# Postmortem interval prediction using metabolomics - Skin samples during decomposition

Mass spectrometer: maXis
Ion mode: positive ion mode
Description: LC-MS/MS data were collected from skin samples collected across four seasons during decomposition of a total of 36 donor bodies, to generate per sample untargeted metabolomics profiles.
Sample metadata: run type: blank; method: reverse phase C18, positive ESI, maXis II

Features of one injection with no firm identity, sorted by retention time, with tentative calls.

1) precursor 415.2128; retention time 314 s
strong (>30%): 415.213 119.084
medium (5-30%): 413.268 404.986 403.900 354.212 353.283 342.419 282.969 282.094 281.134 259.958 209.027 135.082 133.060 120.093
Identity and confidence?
Ion formula probably C24H31O6+. Estimated probability 0.61.

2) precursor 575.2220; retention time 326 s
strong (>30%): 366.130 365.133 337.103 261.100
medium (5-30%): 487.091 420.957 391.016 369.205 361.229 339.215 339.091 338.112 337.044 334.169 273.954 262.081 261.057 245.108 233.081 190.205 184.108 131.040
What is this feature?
C31H36NaO9+; most likely C31H36O9 as [M+Na]+. No structure assigned. This scan alone may not settle the call. Estimated probability 0.74.

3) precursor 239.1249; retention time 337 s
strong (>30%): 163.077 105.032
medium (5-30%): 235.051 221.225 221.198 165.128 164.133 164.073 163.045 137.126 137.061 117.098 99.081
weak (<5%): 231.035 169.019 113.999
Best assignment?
C13H19O4+; most likely C13H18O4 as [M+H]+. No structure assigned. This scan alone may not settle the call. Estimated probability 0.92.
Possible structures for C13H18O4 [M+H]+ (probability): 1-(2-hydroxypropoxy)propan-2-yl benzoate, CC(O)COCC(C)OC(=O)c1ccccc1, p=30%; 3-(3-hydroxypropoxy)propyl benzoate, O=C(OCCCOCCCO)c1ccccc1, p=11%; 2-(2-hydroxypropoxy)propyl benzoate, CC(O)COC(C)COC(=O)c1ccccc1, p=5%; 1-(1-hydroxypropan-2-yloxy)propan-2-yl benzoate, CC(CO)OCC(C)OC(=O)c1ccccc1, p=5%; 2-(1-hydroxypropan-2-yloxy)propyl benzoate, CC(CO)OC(C)COC(=O)c1ccccc1, p=3%; none of these, p=46%

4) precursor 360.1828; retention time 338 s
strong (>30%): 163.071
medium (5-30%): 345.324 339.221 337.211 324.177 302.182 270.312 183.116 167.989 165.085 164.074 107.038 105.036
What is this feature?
Ion formula probably C20H26NO5+. This scan alone may not settle the call. Some main peaks are unassigned, so the spectrum may be mixed.

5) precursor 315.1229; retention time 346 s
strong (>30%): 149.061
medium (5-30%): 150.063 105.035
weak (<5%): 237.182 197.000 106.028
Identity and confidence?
Likely Diethylene glycol dibenzoate, O=C(OCCOCCOC(=O)c1ccccc1)c1ccccc1 (C18H18O5, [M+H]+). Estimated probability 0.84.
Possible structures for C18H18O5 [M+H]+ (probability): Diethylene glycol dibenzoate, O=C(OCCOCCOC(=O)c1ccccc1)c1ccccc1, p=84%; none of these, p=16%

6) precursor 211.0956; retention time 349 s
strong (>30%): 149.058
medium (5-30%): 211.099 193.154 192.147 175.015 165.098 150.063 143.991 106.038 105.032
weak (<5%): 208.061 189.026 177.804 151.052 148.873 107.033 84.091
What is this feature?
Likely 2-(2-Hydroxyethoxy)ethyl benzoate, O=C(OCCOCCO)c1ccccc1 (C11H14O4, [M+H]+). Class: Benzene and substituted derivatives. This scan alone may not settle the call. Estimated probability 0.76.
Possible structures for C11H14O4 [M+H]+ (probability): 2-(2-Hydroxyethoxy)ethyl benzoate, O=C(OCCOCCO)c1ccccc1, p=76%; none of these, p=24%

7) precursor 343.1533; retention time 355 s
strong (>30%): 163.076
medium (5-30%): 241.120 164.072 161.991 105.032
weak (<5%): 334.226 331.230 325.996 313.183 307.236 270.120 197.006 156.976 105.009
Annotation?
[M+H]+ of C20H22O5; best candidate, uncertain: Di(propylene glycol) dibenzoate, CC(COCC(C)OC(=O)c1ccccc1)OC(=O)c1ccccc1. This scan alone may not settle the call. Estimated probability 0.58.
Possible structures for C20H22O5 [M+H]+ (probability): Di(propylene glycol) dibenzoate, CC(COCC(C)OC(=O)c1ccccc1)OC(=O)c1ccccc1, p=58%; 2-(2-benzoyloxypropoxy)propyl benzoate, CC(COC(=O)c1ccccc1)OCC(C)OC(=O)c1ccccc1, p=10%; none of these, p=32%

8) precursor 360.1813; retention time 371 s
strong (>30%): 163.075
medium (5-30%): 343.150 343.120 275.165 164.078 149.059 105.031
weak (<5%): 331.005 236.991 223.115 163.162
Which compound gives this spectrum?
[M+NH4]+ of C20H22O5; a weak lead is Di(propylene glycol) dibenzoate, CC(COCC(C)OC(=O)c1ccccc1)OC(=O)c1ccccc1 or something close to it. This scan alone may not settle the call. Estimated probability 0.64.
Possible structures for C20H22O5 [M+NH4]+ (probability): Di(propylene glycol) dibenzoate, CC(COCC(C)OC(=O)c1ccccc1)OC(=O)c1ccccc1, p=28%; 2-(2-benzoyloxypropoxy)propyl benzoate, CC(COC(=O)c1ccccc1)OCC(C)OC(=O)c1ccccc1, p=11%; 3-(3-benzoyloxypropoxy)propyl benzoate, O=C(OCCCOCCCOC(=O)c1ccccc1)c1ccccc1, p=8%; 2-(1-benzoyloxypropan-2-yloxy)propyl benzoate, CC(COC(=O)c1ccccc1)OC(C)COC(=O)c1ccccc1, p=6%; none of these, p=47%

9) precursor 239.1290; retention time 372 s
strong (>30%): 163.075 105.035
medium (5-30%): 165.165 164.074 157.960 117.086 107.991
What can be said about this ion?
C13H19O4+; most likely C13H18O4 as [M+H]+. No structure assigned. This scan alone may not settle the call. Estimated probability 0.82.
Possible structures for C13H18O4 [M+H]+ (probability): 3-(3-hydroxypropoxy)propyl benzoate, O=C(OCCCOCCCO)c1ccccc1, p=14%; 1-(2-hydroxypropoxy)propan-2-yl benzoate, CC(O)COCC(C)OC(=O)c1ccccc1, p=7%; 1-(1-hydroxypropan-2-yloxy)propan-2-yl benzoate, CC(CO)OCC(C)OC(=O)c1ccccc1, p=5%; 2-(2-hydroxypropoxy)propyl benzoate, CC(O)COC(C)COC(=O)c1ccccc1, p=5%; none of these, p=69%

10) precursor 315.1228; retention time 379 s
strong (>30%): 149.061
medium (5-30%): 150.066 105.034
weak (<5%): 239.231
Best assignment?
Main product ions: 149.061 C9H9O2+, 105.034 C7H5O+. Likely Diethylene glycol dibenzoate, O=C(OCCOCCOC(=O)c1ccccc1)c1ccccc1 (C18H18O5, [M+H]+). Estimated probability 0.84.
Possible structures for C18H18O5 [M+H]+ (probability): Diethylene glycol dibenzoate, O=C(OCCOCCOC(=O)c1ccccc1)c1ccccc1, p=84%; none of these, p=16%

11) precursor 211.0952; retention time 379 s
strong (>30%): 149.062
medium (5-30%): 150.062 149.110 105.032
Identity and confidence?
The ion is C11H15O4+. This scan alone may not settle the call. Some main peaks are unassigned, so the spectrum may be mixed.

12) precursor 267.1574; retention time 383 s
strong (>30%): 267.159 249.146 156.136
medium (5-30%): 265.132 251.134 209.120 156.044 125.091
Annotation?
Ion formula probably C15H23O4+. This scan alone may not settle the call.

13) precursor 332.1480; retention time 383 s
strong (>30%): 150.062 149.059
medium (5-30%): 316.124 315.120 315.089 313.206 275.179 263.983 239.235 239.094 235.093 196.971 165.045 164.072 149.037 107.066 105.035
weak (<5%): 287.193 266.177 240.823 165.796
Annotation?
C18H22NO5+; most likely C18H18O5 as [M+NH4]+. No structure assigned. This scan alone may not settle the call. Estimated probability 0.71.
Possible structures for C18H18O5 [M+NH4]+ (probability): Diethylene glycol dibenzoate, O=C(OCCOCCOC(=O)c1ccccc1)c1ccccc1, p=32%; none of these, p=68%

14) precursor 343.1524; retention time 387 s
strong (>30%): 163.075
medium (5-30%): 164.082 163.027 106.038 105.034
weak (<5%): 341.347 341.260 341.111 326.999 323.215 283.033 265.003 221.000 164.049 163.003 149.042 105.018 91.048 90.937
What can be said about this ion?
Likely Di(propylene glycol) dibenzoate, CC(COCC(C)OC(=O)c1ccccc1)OC(=O)c1ccccc1 or a close isomer (C20H22O5, [M+H]+). This scan alone may not settle the call. Estimated probability 0.70.
Possible structures for C20H22O5 [M+H]+ (probability): Di(propylene glycol) dibenzoate, CC(COCC(C)OC(=O)c1ccccc1)OC(=O)c1ccccc1, p=43%; 2-(2-benzoyloxypropoxy)propyl benzoate, CC(COC(=O)c1ccccc1)OCC(C)OC(=O)c1ccccc1, p=6%; 3-(3-benzoyloxypropoxy)propyl benzoate, O=C(OCCCOCCCOC(=O)c1ccccc1)c1ccccc1, p=5%; none of these, p=46%

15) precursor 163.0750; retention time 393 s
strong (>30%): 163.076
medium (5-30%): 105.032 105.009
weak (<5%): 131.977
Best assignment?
C10H11O2+; most likely C10H10O2 as [M+H]+. No structure assigned. Estimated probability 0.79.
Possible structures for C10H10O2 [M+H]+ (probability): Benzoylacetone, CC(=O)CC(=O)c1ccccc1, p=30%; Allyl benzoate, C=CCOC(=O)c1ccccc1, p=12%; [6-(2-methoxyethenyl)cyclohexa-2,4-dien-1-ylidene]methanone, COC=CC1C=CC=CC1=C=O, p=8%; none of these, p=50%

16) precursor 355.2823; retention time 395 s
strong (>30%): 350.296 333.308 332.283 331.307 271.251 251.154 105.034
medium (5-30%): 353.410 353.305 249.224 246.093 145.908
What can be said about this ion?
Ion formula probably C21H39O4+. This scan alone may not settle the call.

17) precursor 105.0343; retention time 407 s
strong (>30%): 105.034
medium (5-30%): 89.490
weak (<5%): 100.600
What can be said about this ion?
Ion formula probably C7H5O+. Possibly formed in the source.

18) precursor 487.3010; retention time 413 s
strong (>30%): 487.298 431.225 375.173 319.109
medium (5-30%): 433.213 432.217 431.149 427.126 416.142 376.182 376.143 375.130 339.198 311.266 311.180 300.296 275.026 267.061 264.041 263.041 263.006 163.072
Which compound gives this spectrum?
Ion formula probably C29H44O4P+. This scan alone may not settle the call.

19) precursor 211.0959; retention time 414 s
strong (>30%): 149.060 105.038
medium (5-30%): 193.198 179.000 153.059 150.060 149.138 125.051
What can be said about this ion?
The ion is C11H15O4+. This scan alone may not settle the call.

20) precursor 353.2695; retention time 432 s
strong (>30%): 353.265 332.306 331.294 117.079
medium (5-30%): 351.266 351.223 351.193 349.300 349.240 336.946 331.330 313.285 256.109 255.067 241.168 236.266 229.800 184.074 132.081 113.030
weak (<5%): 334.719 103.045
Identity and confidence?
Ion formula probably C19H38NaO4+. This ion alone may not settle the call. Some main peaks are unassigned, so the spectrum may be mixed.

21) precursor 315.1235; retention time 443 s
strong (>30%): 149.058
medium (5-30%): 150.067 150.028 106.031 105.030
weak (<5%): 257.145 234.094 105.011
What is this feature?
Likely Diethylene glycol dibenzoate, O=C(OCCOCCOC(=O)c1ccccc1)c1ccccc1 (C18H18O5, [M+H]+). Estimated probability 0.88.
Possible structures for C18H18O5 [M+H]+ (probability): Diethylene glycol dibenzoate, O=C(OCCOCCOC(=O)c1ccccc1)c1ccccc1, p=88%; none of these, p=12%

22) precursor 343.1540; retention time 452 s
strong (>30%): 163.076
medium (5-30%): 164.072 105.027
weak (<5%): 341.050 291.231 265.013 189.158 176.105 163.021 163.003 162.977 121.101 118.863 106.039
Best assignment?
[M+H]+ of C20H22O5; best candidate, uncertain: Di(propylene glycol) dibenzoate, CC(COCC(C)OC(=O)c1ccccc1)OC(=O)c1ccccc1. This scan alone may not settle the call. Estimated probability 0.50.
Possible structures for C20H22O5 [M+H]+ (probability): Di(propylene glycol) dibenzoate, CC(COCC(C)OC(=O)c1ccccc1)OC(=O)c1ccccc1, p=50%; 2-(2-benzoyloxypropoxy)propyl benzoate, CC(COC(=O)c1ccccc1)OCC(C)OC(=O)c1ccccc1, p=7%; 3-(3-benzoyloxypropoxy)propyl benzoate, O=C(OCCCOCCCOC(=O)c1ccccc1)c1ccccc1, p=7%; 3-(2-benzoyloxypropoxy)propyl benzoate, CC(COCCCOC(=O)c1ccccc1)OC(=O)c1ccccc1, p=3%; none of these, p=33%
